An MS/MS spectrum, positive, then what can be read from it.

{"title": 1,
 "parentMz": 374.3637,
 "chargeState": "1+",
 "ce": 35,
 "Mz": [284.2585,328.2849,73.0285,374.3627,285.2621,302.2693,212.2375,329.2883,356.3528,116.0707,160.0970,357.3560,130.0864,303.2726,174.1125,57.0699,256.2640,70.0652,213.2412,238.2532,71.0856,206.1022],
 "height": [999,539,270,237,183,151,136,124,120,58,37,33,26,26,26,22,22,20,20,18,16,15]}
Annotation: Composition C22H48NO3+; not identified further. This scan alone may not settle the call. The spectrum may be mixed. RT = 8.0 min

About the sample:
MS platform: Thermo Orbitrap Exploris 480
Sample: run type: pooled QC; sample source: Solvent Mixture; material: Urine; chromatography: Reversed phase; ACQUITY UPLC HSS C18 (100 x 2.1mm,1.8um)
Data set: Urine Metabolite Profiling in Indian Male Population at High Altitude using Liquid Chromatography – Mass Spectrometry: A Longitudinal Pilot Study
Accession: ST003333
